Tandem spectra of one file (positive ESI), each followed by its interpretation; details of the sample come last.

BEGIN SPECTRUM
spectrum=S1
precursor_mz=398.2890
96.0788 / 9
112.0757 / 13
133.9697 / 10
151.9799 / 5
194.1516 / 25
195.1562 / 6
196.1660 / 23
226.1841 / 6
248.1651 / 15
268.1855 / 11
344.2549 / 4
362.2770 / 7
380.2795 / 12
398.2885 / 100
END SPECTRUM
Tentative composition C22H40NO5+. This scan alone may not settle the call. Eluted at 4.1 min.

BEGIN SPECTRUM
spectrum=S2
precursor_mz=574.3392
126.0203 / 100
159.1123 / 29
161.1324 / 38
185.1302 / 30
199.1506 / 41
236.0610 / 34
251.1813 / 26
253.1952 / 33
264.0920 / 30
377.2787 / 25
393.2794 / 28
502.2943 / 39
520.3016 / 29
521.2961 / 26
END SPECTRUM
Likely CC(CCC(O)C(C)C(=O)NCCS(=O)(=O)O)C1CCC2C3C(O)CC4CC(O)CCC4(C)C3CC(O)C12C or a close isomer (C29H51NO8S, [M+H]+). (p = 0.78). Eluted at 4.1 min.
Possible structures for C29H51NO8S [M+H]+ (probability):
- CC(CCC(O)C(C)C(=O)NCCS(=O)(=O)O)C1CCC2C3C(O)CC4CC(O)CCC4(C)C3CC(O)C12C: 10%
- other: 90%
Annotated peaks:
- 126.0203 C2H8NO3S+
- 161.1324 C12H17+
- 185.1302 C14H17+
- 199.1506 C12H23S+
- 251.1813 C16H27S+
- 502.2943 C29H44NO4S+ loss of H8O4

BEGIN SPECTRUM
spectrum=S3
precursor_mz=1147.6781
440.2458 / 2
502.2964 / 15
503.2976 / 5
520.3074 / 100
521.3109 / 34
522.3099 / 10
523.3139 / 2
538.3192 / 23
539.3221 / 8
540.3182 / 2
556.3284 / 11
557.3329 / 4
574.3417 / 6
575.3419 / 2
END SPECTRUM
Tentative composition C58H103N2O16S2+. This scan alone may not settle the call. Some main peaks are unassigned, so the spectrum may be mixed. Eluted at 4.1 min.

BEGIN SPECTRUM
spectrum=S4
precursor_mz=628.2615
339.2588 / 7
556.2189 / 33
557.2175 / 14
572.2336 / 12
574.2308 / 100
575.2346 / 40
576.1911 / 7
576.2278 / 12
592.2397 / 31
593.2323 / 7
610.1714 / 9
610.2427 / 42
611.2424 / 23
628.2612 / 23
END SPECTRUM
Losses from the precursor: 2 H2O to 592.2397, 3 H2O to 574.2308. Eluted at 4.2 min.

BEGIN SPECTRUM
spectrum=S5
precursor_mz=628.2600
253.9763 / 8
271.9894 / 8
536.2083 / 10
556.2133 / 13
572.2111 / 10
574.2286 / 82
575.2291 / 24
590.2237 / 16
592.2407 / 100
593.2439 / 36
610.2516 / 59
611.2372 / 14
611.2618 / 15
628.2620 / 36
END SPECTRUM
Tentative formulas, best first: C33H39N3NaO8+, score 0.19. Losses from the precursor: H2O to 610.2516, 2 H2O to 592.2407, 3 H2O to 574.2286. Eluted at 4.2 min.

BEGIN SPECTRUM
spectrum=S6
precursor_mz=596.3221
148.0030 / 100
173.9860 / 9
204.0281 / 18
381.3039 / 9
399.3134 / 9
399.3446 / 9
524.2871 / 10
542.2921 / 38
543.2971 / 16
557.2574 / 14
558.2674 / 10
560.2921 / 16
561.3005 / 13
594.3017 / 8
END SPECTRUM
Tentatively CC(CCC(O)C(C)C(=O)NCCS(=O)(=O)O)C1CCC2C3C(O)CC4CC(O)CCC4(C)C3CC(O)C12C or a related isomer (C29H51NO8S, [M+Na]+). Likely class: Steroids and steroid derivatives. (p = 0.59). Eluted at 4.2 min.
Possible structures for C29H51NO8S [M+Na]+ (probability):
- CC(CCC(O)C(C)C(=O)NCCS(=O)(=O)O)C1CCC2C3C(O)CC4CC(O)CCC4(C)C3CC(O)C12C: 11%
- other: 89%
Annotated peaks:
- 173.9860 C5H4NO4S+
- 399.3446 C24H47O4+

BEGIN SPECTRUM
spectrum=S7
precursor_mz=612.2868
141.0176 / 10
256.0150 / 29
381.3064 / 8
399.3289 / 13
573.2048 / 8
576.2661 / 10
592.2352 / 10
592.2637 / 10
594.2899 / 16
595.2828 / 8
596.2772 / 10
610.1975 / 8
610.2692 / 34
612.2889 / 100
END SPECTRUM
Losses from the precursor: 2 H2O to 576.2661. Eluted at 4.2 min.

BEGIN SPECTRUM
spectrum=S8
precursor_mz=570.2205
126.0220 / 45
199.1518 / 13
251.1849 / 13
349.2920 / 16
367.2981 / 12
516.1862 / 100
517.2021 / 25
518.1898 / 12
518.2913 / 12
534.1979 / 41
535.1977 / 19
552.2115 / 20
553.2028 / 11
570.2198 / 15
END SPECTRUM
Losses from the precursor: H2O to 552.2115, 2 H2O to 534.1979, 3 H2O to 516.1862. Eluted at 4.3 min.

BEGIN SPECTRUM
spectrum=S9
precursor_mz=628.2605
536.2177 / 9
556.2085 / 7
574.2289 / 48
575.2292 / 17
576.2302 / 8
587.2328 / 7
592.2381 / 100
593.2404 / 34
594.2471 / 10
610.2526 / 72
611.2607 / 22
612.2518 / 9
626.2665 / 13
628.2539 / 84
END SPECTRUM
Losses from the precursor: H2O to 610.2526, 2 H2O to 592.2381, 3 H2O to 574.2289. Eluted at 4.4 min.

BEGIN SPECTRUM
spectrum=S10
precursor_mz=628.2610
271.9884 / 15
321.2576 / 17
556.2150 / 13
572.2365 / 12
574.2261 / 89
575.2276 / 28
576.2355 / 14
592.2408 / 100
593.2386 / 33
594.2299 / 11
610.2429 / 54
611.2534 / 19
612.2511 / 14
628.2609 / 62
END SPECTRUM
Losses from the precursor: 2 H2O to 592.2408, 3 H2O to 574.2261. Eluted at 4.4 min.

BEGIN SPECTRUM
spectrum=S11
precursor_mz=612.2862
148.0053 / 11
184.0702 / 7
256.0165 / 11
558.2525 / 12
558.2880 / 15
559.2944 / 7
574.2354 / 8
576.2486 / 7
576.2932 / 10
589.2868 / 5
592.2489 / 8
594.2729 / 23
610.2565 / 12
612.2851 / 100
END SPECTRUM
Losses from the precursor: H2O to 594.2729, 3 H2O to 558.2525. Eluted at 4.4 min.

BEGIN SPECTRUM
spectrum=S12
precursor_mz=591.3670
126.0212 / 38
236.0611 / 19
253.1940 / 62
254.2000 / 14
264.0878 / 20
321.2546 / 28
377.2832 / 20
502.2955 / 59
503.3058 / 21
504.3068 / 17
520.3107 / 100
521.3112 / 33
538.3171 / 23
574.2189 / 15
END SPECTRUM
Tentatively CC(CCC(O)C(C)C(=O)NCCS(=O)(=O)O)C1CCC2C3C(O)CC4CC(O)CCC4(C)C3CC(O)C12C (C29H51NO8S, [M+NH4]+). Likely class: Steroids and steroid derivatives. (p = 0.57). Eluted at 4.5 min.
Possible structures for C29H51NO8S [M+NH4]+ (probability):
- CC(CCC(O)C(C)C(=O)NCCS(=O)(=O)O)C1CCC2C3C(O)CC4CC(O)CCC4(C)C3CC(O)C12C: 57%
- other: 43%
Annotated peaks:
- 126.0212 C2H8NO3S+
- 253.1940 C19H25+
- 502.2955 C29H44NO4S+ loss of H11NO4
- 520.3107 C29H46NO5S+ loss of H9NO3
- 538.3171 C29H48NO6S+ loss of 2 H2O + NH3

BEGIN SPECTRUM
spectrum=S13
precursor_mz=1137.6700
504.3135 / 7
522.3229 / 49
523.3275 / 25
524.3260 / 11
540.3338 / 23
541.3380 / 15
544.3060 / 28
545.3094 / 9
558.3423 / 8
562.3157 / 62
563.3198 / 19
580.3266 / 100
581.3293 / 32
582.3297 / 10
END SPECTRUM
Tentative composition C58H102N2NaO14S2+. Some main peaks are unassigned, so the spectrum may be mixed. Eluted at 4.6 min.

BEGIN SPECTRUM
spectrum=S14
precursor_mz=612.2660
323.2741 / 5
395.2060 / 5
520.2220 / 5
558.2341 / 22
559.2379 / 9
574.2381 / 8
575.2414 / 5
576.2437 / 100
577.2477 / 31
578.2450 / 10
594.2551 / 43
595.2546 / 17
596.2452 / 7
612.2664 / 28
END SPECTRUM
Losses from the precursor: H2O to 594.2551, 2 H2O to 576.2437, 3 H2O to 558.2341. Eluted at 4.9 min.

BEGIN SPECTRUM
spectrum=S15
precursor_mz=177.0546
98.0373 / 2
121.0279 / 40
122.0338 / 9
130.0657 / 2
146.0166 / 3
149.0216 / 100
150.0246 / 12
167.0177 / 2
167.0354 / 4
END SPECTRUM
Tentatively Monoethyl phthalate, CCOC(=O)c1ccccc1C(=O)O (C10H10O4, [M+H-H2O]+). (p = 0.60). Eluted at 4.9 min.
Possible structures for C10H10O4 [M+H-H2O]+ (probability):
- Monoethyl phthalate, CCOC(=O)c1ccccc1C(=O)O: 60%
- other: 40%
Annotated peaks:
- 121.0279 C7H5O2+ loss of C3H4O
- 149.0216 C8H5O3+ loss of C2H4

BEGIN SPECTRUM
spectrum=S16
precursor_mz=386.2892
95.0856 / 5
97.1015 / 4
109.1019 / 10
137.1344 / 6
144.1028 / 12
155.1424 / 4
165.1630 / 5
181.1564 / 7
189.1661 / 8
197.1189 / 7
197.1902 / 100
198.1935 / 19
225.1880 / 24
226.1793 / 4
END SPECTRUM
Tentative composition C21H40NO5+. (p = 0.84). Eluted at 5.0 min.
Annotated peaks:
- 95.0856 C7H11+
- 97.1015 C7H13+
- 109.1019 C8H13+
- 155.1424 C10H19O+
- 165.1630 C12H21+
- 197.1902 C13H25O+
- 226.1793 C13H24NO2+

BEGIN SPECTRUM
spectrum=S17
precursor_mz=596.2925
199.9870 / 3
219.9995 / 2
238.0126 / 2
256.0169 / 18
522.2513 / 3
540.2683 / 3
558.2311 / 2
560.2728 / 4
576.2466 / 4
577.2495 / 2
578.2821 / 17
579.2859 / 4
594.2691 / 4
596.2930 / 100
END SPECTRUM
Losses from the precursor: H2O to 578.2821, 2 H2O to 560.2728. Eluted at 5.0 min.

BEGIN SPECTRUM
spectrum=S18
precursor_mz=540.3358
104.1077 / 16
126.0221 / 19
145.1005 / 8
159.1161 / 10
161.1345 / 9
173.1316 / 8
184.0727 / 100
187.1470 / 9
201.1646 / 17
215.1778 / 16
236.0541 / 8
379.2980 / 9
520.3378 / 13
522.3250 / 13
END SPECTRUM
Tentative formulas, best first: C29H50NO6S+, score 0.65. The first would be C29H49NO6S as [M+H]+. Under C29H50NO6S+: main product ions: 522.3250 C29H48NO5S+, 379.2980 C27H39O+, 215.1778 C16H23+, 201.1646 C15H21+, 187.1470 C14H19+, 173.1316 C13H17+, 161.1345 C9H21S+, 159.1161 C12H15+, 145.1005 C11H13+, 126.0221 C2H8NO3S+, 104.1077 C5H14NO+. Losses from the precursor: H2O to 522.3250. Eluted at 5.1 min.

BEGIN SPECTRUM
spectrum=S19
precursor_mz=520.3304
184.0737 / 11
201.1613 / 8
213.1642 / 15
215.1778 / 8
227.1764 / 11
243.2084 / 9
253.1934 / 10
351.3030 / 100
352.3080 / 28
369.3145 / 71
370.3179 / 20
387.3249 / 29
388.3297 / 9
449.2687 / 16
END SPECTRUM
Tentative composition C26H50NO7S+. Eluted at 5.1 min.

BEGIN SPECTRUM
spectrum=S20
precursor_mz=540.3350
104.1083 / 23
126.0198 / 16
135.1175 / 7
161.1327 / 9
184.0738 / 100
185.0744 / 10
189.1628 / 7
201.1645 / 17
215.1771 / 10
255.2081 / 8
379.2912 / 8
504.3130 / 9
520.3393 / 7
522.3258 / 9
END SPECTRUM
By mass alone: 161.1327 C12H17+, 135.1175 C10H15+. Eluted at 5.1 min.

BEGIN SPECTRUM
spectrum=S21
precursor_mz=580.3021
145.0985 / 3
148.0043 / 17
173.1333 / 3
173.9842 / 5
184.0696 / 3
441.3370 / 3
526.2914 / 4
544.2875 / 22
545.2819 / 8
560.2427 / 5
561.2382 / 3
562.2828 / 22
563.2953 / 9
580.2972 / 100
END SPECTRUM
Unknown. Eluted at 5.4 min.

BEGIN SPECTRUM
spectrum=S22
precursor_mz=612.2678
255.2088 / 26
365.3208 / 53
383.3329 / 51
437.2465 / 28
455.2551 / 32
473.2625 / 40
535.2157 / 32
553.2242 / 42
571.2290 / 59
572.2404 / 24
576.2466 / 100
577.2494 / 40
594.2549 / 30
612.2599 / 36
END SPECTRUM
Losses from the precursor: H2O to 594.2549, 2 H2O to 576.2466. Eluted at 5.5 min.

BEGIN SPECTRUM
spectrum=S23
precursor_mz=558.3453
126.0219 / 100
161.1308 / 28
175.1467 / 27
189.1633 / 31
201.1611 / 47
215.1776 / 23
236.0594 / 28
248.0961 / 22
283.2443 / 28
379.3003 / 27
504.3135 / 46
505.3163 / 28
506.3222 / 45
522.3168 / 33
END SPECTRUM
C29H52NO7S+; most likely C29H51NO7S as [M+H]+. No structure assigned. (p = 0.88). Eluted at 5.6 min.
Possible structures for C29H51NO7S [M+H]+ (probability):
- CC(CCC(O)C(C)C(=O)NCCS(=O)(=O)O)C1CCC2C3C(O)CC4CC(O)CCC4(C)C3CCC12C (in silico): 13%
- other: 87%
Annotated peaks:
- 126.0219 C2H8NO3S+
- 161.1308 C12H17+
- 175.1467 C13H19+
- 189.1633 C14H21+
- 215.1776 C16H23+
- 236.0594 C8H14NO5S+
- 248.0961 C10H18NO4S+
- 283.2443 C18H35S+
- 504.3135 C29H46NO4S+ loss of 3 H2O
- 505.3163 C26H49O7S+ loss of C3H3N

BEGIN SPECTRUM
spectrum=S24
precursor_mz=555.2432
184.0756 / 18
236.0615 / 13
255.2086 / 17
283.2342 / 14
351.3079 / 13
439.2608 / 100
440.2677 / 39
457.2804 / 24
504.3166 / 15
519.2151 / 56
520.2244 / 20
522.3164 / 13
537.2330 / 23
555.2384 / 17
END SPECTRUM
Losses from the precursor: H2O to 537.2330. Eluted at 6.1 min.

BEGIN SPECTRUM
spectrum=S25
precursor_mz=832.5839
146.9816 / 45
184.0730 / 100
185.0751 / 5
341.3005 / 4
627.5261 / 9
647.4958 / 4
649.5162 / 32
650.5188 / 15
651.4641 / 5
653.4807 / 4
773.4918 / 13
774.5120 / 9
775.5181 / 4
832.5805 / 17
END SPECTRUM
Tentative composition C46H84NNaO8P+. (p = 0.61). Eluted at 7.6 min.
Annotated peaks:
- 146.9816 C2H5NaO4P+
- 832.5805 precursor

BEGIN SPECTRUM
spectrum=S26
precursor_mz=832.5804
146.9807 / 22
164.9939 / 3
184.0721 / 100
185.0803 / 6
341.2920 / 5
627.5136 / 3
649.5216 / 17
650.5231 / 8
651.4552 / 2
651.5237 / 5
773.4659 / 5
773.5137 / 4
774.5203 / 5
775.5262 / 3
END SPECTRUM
Tentative composition C46H84NNaO8P+. (p = 0.61). Eluted at 7.8 min.
Annotated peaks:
- 146.9807 C2H5NaO4P+
- 185.0803 C9H13O4+

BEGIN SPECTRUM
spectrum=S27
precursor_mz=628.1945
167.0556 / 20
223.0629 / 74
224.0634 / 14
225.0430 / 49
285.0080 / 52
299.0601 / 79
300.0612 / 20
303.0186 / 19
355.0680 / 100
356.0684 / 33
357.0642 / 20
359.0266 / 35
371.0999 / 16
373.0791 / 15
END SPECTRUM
Likely siloxane background ion. (p = 0.95). Eluted at 8.2 min.

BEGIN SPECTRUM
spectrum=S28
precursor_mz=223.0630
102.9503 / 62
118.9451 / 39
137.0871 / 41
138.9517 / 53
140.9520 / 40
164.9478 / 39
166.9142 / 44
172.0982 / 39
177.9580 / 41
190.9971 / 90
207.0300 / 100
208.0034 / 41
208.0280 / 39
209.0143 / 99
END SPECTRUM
Likely siloxane background ion. This scan alone may not settle the call. (p = 0.93). Eluted at 8.2 min.

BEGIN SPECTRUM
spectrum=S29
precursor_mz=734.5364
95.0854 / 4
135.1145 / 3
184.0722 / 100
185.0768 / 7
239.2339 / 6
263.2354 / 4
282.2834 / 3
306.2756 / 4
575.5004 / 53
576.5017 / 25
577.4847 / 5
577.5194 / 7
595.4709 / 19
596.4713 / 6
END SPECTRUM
A weak lead: PS O-33:1, C39H76NO9P, [M+H]+. (p = 0.56). Eluted at 8.3 min.
Annotated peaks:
- 184.0722 C5H15NO4P+
- 239.2339 C16H31O+
- 575.5004 C37H67O4+
- 577.4847 C36H65O5+
- 577.5194 C37H69O4+

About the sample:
Source given for the study: animalia
Instrument: maXis
Preparation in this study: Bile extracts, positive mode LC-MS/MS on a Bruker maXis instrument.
Method: positive mode LC-MS/MS, maXis
Material: bile
Study: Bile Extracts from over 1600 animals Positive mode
